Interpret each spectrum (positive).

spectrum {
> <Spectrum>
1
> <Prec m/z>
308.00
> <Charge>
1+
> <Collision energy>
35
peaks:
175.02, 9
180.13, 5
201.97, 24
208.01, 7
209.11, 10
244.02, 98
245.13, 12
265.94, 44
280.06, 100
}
Reads as inorganic or metal-containing ion. This scan alone may not settle the call. RT = 0.4 min

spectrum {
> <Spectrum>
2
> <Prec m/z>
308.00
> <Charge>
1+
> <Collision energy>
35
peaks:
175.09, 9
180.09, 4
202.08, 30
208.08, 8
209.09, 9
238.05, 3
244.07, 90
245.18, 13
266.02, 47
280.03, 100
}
Reads as inorganic or metal-containing ion. This scan alone may not settle the call. RT = 0.4 min

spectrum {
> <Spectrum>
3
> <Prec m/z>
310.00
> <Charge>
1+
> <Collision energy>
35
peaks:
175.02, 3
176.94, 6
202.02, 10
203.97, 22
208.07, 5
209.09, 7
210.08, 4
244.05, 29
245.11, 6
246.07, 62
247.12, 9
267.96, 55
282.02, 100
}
Reads as inorganic or metal-containing ion. This scan alone may not settle the call. RT = 0.4 min

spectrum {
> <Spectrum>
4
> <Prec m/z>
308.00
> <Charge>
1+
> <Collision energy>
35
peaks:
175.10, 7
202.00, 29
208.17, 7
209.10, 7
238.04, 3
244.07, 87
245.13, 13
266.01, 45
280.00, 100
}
Reads as inorganic or metal-containing ion. This scan alone may not settle the call. RT = 0.4 min

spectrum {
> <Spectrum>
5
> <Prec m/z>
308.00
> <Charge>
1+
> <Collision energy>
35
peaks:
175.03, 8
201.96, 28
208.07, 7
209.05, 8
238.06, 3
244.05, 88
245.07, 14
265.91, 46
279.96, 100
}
Reads as inorganic or metal-containing ion. This scan alone may not settle the call. RT = 0.5 min

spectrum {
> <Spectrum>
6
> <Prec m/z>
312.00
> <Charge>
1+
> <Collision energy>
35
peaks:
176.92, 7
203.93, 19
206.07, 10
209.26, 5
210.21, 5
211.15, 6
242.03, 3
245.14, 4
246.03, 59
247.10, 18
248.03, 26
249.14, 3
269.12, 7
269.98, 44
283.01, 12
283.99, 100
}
Reads as inorganic or metal-containing ion. This scan alone may not settle the call. RT = 0.5 min

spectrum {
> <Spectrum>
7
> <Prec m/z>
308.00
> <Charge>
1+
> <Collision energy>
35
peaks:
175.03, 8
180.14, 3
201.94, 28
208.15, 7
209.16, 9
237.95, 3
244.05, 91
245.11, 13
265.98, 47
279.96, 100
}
Reads as inorganic or metal-containing ion. RT = 0.5 min

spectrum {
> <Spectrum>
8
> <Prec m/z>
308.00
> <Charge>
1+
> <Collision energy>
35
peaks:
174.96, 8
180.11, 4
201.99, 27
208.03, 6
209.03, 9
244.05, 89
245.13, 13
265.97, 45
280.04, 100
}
Reads as inorganic or metal-containing ion. This scan alone may not settle the call. RT = 0.5 min

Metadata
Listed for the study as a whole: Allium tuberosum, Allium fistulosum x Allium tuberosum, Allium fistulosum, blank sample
Instrument: LTQ-FT (Thermo Fisher Scientific)
Sample: cultivar: Kinumidori; organism: Allium tuberosum; tissue: leaf
Study: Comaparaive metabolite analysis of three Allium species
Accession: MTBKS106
